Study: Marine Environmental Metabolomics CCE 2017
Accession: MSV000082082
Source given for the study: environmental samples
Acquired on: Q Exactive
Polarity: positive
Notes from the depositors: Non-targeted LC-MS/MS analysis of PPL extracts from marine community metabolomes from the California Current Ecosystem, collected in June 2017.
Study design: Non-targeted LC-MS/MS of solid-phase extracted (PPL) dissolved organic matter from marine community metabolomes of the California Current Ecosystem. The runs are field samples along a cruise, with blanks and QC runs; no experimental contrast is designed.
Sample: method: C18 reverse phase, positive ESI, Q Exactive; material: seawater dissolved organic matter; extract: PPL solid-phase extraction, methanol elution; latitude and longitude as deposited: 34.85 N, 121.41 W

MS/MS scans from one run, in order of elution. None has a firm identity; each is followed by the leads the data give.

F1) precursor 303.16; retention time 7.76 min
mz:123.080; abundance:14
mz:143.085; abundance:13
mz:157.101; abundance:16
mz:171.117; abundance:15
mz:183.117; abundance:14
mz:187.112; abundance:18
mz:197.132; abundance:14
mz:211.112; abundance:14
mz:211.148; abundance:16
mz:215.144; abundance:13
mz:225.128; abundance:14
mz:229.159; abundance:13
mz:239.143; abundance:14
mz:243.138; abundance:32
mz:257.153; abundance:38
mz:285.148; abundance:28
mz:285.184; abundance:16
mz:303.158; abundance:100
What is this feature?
Small ions: 171.117 C13H15+, 143.085 C11H11+, 123.080 C8H11O+. Formula: undetermined. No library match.

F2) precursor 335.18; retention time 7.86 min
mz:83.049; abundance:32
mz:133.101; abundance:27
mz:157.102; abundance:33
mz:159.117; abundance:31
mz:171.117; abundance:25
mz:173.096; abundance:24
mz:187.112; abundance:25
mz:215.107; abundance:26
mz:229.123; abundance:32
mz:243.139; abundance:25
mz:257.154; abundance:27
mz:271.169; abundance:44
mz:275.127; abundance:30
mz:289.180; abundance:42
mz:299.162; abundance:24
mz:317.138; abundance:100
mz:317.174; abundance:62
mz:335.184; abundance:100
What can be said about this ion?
Probably not a sample metabolite as such: calcium adduct ion, CaC14H33NO3S+. Estimated probability 0.58.

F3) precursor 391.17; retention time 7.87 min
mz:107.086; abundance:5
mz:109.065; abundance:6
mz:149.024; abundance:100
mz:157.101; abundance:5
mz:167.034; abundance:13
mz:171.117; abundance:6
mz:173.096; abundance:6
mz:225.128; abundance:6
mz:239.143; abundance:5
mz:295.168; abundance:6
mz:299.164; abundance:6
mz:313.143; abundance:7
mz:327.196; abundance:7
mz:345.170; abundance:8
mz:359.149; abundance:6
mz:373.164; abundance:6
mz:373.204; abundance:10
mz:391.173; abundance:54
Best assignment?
Probably not a sample metabolite as such: calcium adduct ion, CaC16H33NO5S+. Estimated probability 0.53.

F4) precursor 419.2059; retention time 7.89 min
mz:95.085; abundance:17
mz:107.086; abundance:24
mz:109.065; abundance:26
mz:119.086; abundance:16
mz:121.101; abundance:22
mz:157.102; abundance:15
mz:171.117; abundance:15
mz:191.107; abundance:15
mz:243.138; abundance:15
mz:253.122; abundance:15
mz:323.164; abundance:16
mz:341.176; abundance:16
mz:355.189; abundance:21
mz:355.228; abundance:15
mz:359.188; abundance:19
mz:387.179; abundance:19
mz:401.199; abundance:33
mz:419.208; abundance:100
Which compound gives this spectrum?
Small ions: 171.117 C13H15+, 121.101 C9H13+, 119.086 C9H11+, 109.065 C7H9O+, 107.086 C8H11+, 95.085 C7H11+. Formula: undetermined. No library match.

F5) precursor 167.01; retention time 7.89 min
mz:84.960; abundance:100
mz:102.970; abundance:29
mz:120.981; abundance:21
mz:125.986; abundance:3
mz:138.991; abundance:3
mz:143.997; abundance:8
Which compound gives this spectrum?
Probably not a sample metabolite as such: calcium adduct ion, CaC3H8N2O2Na+. Estimated probability 0.86.

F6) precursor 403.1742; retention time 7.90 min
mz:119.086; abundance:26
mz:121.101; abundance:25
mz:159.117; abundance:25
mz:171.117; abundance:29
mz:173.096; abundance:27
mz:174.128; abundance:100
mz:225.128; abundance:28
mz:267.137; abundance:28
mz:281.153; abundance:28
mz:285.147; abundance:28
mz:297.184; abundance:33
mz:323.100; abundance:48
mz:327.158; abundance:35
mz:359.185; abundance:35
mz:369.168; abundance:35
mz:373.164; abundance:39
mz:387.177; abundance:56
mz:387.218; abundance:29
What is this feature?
Small ions: 174.128 C12H16N+, 171.117 C13H15+, 159.117 C12H15+, 121.101 C9H13+, 119.086 C9H11+. Formula: undetermined. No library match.

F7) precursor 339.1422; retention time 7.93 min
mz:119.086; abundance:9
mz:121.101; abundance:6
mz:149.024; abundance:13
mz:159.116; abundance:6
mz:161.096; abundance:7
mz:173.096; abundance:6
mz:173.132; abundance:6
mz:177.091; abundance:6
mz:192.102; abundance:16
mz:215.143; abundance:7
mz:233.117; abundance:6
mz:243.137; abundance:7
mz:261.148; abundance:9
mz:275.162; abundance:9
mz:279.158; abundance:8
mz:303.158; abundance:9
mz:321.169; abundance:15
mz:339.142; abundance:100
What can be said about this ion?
Small ions: 173.132 C13H17+, 159.116 C12H15+, 121.101 C9H13+, 119.086 C9H11+. Formula: undetermined. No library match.

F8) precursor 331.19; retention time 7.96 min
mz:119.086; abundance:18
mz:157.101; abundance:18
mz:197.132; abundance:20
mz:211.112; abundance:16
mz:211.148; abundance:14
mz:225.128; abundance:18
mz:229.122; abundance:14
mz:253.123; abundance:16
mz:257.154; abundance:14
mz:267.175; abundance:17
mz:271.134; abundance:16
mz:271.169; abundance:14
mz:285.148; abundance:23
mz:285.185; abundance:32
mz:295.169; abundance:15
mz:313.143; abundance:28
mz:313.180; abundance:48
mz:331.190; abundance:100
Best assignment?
Small ions: 119.086 C9H11+. Formula: undetermined. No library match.

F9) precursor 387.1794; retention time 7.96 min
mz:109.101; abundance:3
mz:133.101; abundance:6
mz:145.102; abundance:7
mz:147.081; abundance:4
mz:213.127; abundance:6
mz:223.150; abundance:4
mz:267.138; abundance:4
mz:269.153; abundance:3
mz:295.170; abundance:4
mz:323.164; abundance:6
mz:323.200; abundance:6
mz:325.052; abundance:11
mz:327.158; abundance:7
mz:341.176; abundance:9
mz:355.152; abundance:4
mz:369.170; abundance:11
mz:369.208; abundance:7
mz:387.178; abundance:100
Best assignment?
Small ions: 133.101 C10H13+, 109.101 C8H13+. Formula: undetermined. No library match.

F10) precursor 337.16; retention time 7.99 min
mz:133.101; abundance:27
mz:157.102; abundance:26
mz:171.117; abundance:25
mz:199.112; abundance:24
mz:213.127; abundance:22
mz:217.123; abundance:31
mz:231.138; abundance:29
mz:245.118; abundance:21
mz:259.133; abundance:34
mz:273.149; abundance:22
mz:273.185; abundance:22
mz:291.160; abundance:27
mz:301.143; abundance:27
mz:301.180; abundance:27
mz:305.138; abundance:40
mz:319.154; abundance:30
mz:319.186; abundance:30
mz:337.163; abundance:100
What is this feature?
Probably not a sample metabolite as such: calcium adduct ion, CaC13H31NO4S+. Estimated probability 0.62.

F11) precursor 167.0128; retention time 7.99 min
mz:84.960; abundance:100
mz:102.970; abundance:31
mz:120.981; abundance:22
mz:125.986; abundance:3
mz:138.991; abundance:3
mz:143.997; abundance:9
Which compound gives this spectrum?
Reads as inorganic or metal-containing ion. Estimated probability 0.80.

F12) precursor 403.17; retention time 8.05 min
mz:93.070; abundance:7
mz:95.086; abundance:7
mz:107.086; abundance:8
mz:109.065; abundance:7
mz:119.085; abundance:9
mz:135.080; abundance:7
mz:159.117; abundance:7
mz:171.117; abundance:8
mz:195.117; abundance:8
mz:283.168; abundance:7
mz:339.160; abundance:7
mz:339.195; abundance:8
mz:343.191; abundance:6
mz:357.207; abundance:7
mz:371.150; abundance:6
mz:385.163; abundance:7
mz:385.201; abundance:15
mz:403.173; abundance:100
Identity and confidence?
Small ions: 171.117 C13H15+, 159.117 C12H15+, 135.080 C9H11O+, 119.085 C9H11+, 109.065 C7H9O+, 107.086 C8H11+, 95.086 C7H11+, 93.070 C7H9+. Formula: undetermined. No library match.

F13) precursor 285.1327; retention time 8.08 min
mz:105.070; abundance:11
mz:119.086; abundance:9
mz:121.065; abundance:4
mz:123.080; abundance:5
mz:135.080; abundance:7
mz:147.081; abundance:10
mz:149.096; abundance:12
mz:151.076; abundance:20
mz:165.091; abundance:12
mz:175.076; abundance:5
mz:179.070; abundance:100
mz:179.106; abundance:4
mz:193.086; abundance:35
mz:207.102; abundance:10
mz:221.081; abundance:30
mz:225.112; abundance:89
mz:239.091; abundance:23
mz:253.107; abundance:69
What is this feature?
Small ions: 149.096 C10H13O+, 135.080 C9H11O+, 123.080 C8H11O+, 119.086 C9H11+, 105.070 C8H9+. Formula: undetermined. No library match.

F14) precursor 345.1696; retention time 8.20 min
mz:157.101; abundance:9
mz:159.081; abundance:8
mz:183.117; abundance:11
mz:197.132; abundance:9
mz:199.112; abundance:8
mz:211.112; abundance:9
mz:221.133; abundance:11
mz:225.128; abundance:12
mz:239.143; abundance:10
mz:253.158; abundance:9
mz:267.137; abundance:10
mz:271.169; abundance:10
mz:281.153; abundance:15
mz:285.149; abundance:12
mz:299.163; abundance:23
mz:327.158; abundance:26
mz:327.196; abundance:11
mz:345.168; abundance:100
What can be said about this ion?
Formula: undetermined. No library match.

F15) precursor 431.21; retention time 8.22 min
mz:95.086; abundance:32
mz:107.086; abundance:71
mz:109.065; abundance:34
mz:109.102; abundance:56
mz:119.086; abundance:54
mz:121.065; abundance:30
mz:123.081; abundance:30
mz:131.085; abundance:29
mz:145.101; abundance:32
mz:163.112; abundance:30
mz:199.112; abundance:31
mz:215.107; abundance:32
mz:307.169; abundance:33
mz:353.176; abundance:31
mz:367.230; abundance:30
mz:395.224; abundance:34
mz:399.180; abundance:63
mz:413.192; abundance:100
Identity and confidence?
Small ions: 163.112 C11H15O+, 131.085 C10H11+, 123.081 C8H11O+, 121.065 C8H9O+, 119.086 C9H11+, 109.102 C8H13+, 109.065 C7H9O+, 107.086 C8H11+, 95.086 C7H11+. Formula: undetermined. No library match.

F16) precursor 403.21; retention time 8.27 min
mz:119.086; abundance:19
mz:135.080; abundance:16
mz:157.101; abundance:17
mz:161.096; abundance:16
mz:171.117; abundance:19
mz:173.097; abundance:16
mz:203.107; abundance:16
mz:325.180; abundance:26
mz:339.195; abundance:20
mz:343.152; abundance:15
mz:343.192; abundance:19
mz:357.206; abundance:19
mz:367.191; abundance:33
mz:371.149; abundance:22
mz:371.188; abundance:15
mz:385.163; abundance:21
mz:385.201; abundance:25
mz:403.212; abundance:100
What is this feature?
Small ions: 171.117 C13H15+, 135.080 C9H11O+, 119.086 C9H11+. Formula: undetermined. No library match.

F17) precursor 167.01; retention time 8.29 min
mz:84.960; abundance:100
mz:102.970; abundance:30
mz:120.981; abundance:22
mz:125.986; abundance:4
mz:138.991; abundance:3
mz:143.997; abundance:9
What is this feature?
Probably not a sample metabolite as such: calcium adduct ion, CaC3H8N2O2Na+. Estimated probability 0.86.

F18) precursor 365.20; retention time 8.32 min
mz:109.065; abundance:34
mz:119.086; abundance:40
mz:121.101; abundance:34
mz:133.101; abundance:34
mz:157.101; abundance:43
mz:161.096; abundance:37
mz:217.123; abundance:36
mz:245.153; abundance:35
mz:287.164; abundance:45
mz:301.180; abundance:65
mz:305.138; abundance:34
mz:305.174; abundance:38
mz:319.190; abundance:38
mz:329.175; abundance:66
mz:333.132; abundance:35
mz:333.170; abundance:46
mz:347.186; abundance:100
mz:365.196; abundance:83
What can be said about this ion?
Probably not a sample metabolite as such: calcium adduct ion, CaC16H36NO3Cl+. A better scan would help confirm this. Estimated probability 0.69.

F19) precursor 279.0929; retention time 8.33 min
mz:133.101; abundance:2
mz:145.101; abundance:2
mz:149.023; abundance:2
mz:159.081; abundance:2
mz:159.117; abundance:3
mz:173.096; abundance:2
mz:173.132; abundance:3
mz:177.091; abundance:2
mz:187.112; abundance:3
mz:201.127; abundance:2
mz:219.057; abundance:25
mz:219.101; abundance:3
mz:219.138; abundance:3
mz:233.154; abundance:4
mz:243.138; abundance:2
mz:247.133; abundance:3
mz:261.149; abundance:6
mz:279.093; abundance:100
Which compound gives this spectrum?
Formula: undetermined. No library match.

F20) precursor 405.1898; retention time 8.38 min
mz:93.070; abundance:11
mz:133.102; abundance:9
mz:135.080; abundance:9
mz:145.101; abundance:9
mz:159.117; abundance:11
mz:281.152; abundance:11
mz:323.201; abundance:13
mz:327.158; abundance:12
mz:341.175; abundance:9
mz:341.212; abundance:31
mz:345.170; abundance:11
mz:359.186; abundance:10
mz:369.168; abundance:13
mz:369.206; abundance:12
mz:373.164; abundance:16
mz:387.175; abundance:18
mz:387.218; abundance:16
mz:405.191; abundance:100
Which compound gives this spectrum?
Small ions: 159.117 C12H15+, 133.102 C10H13+, 93.070 C7H9+. Formula: undetermined. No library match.

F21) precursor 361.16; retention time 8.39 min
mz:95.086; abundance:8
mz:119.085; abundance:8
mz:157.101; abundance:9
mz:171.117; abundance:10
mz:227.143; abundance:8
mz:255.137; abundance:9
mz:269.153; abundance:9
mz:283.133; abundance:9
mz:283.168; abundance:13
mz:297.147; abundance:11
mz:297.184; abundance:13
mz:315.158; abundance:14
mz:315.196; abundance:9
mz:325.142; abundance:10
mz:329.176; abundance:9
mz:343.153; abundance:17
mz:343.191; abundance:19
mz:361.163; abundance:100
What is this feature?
Probably not a sample metabolite as such: calcium adduct ion, CaC15H31NO4S+. Estimated probability 0.56.

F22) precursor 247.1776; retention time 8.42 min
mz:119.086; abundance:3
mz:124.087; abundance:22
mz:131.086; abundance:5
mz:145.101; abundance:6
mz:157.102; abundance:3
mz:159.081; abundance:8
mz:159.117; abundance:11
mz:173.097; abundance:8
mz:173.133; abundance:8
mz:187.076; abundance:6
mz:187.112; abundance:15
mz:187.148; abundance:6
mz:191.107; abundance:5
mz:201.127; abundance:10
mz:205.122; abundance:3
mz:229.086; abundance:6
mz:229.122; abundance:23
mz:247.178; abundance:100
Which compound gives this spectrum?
Formula: undetermined. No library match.

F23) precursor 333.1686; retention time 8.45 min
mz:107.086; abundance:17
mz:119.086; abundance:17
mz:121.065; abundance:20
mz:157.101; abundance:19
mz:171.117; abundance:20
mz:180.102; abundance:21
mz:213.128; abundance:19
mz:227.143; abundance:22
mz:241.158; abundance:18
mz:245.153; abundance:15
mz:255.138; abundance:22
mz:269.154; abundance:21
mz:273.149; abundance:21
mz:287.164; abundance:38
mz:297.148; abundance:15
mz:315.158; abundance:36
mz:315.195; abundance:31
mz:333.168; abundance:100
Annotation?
Small ions: 171.117 C13H15+, 121.065 C8H9O+, 119.086 C9H11+, 107.086 C8H11+. Formula: undetermined. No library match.

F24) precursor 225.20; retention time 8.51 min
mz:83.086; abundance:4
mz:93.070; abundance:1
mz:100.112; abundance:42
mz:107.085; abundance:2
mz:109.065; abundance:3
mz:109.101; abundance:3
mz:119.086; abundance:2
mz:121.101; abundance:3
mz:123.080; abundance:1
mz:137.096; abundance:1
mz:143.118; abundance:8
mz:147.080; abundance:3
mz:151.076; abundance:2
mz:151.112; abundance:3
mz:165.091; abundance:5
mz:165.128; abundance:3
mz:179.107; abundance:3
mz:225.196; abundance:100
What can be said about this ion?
Formula: undetermined. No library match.

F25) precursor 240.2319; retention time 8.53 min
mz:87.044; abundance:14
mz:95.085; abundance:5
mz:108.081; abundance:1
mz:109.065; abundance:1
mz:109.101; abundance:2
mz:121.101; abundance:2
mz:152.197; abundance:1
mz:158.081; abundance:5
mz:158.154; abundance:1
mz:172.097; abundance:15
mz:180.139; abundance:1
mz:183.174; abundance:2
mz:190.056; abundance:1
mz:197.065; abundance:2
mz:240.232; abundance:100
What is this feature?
Small ions: 158.154 C9H20NO+, 109.101 C8H13+, 95.085 C7H11+. Formula: undetermined. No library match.
